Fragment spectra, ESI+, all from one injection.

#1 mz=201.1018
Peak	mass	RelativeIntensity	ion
1	130.0650	100	C9H8N+ (loss of C3H5NO)
2	103.0541	25	C8H7+ (loss of C4H6N2O)
3	77.0387	18	C6H5+
4	115.0545	14	C9H7+ (loss of C3H6N2O)
5	117.0559	10
6	131.0677	7
7	89.0392	6	C7H5+
8	56.9651	5
9	105.0447	4	C6H5N2+ (loss of C6H8O)
10	90.0453	4
11	157.0759	4
12	72.9373	4
13	143.0725	4
14	104.0549	4
15	129.0544	3
16	116.0482	3
17	102.0457	2
18	114.0340	2
Likely formula C12H12N2O ([M+H]+, ion C12H13N2O+). (p = 0.84). Elutes at 79 s.

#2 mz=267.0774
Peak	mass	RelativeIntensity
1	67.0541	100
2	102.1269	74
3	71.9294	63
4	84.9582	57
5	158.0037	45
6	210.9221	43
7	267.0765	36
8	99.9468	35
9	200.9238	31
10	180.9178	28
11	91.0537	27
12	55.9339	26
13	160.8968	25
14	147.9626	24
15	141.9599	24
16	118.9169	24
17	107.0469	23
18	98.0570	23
By mass alone: 91.0537 C7H7+, 67.0541 C5H7+. Commonly read as 91.0537 (benzyl or tropylium), though other structures fit. Elutes at 91 s.

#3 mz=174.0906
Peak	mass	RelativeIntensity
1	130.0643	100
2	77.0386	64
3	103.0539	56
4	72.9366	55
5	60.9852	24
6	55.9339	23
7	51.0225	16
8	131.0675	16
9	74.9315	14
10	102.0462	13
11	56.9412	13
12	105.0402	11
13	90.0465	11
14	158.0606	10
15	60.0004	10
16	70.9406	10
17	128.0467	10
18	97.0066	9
By mass alone: 103.0539 C8H7+, 77.0386 C6H5+, 51.0225 C4H3+. Elutes at 110 s.

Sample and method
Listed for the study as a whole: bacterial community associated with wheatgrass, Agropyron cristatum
Acquired on: Agilent iFunnel 6550 Q-ToF LC/MS System
Study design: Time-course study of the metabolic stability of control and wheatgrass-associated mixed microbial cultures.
Material: mixed microbial culture
Title: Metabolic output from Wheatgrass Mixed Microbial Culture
